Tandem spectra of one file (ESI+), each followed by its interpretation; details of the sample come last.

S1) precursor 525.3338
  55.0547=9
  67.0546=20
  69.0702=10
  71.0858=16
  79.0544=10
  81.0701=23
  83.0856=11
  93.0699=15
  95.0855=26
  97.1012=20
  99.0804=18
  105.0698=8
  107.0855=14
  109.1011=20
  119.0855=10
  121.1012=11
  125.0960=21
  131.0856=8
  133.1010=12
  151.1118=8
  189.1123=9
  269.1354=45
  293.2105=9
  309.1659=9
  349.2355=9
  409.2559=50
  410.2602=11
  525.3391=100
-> By mass alone: 133.1010 C10H13+, 131.0856 C10H11+, 121.1012 C9H13+, 119.0855 C9H11+, 109.1011 C8H13+, 107.0855 C8H11+, 105.0698 C8H9+, 97.1012 C7H13+, 95.0855 C7H11+, 93.0699 C7H9+, 83.0856 C6H11+, 81.0701 C6H9+, 79.0544 C6H7+, 71.0858 C5H11+, 69.0702 C5H9+, 67.0546 C5H7+, 55.0547 C4H7+. Candidate ion formulas, none certain: C28H49N2O5S+ (100% of fragment height). Observed at 5.1 min.

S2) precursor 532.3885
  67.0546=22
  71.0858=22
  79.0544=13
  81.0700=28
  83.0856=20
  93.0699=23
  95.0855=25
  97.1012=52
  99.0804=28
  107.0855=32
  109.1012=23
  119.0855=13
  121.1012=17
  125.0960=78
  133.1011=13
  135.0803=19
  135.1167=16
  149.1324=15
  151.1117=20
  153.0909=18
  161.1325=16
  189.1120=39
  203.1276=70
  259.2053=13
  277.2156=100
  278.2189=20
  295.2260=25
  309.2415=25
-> Likely formula C28H50O8 ([M+NH4]+, ion C28H54NO8+). Observed at 5.1 min.
Assigned peaks: 309.2415 C19H33O3+; 295.2260 C18H31O3+; 277.2156 C18H29O2+; 259.2053 C18H27O+; 203.1276 C10H19O4+; 189.1120 C9H17O4+; 161.1325 C12H17+; 153.0909 C9H13O2+; 151.1117 C10H15O+; 149.1324 C11H17+; 135.1167 C10H15+; 135.0803 C9H11O+; 133.1011 C10H13+; 125.0960 C8H13O+; 121.1012 C9H13+; 119.0855 C9H11+; 109.1012 C8H13+; 107.0855 C8H11+; 99.0804 C6H11O+; 97.1012 C7H13+; 95.0855 C7H11+; 93.0699 C7H9+; 83.0856 C6H11+; 81.0700 C6H9+; 79.0544 C6H7+; 71.0858 C5H11+; 67.0546 C5H7+

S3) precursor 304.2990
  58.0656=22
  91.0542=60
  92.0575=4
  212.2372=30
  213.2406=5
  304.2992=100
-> Likely Benzododecinium, CCCCCCCCCCCC[N+](C)(C)Cc1ccccc1 or a close isomer (C21H38N, [M]+). Class: Benzene and substituted derivatives. Observed at 5.1 min.
Assigned peaks: 304.2992 C21H38N+ precursor; 212.2372 C14H30N+ loss of C7H8; 91.0542 C7H7+; 58.0656 C3H8N+
Candidates for C21H38N [M]+, with the chance of each: 83% Benzododecinium, CCCCCCCCCCCC[N+](C)(C)Cc1ccccc1; 17% not listed

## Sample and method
Species: Mus musculus
Acquired on: Q Exactive
Method: C18 UHPLC, Q Exactive, positive mode
Material: feces
Strain: C57BL/6N
Dataset: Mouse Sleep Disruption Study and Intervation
Tags: Sleep Disruption
Repository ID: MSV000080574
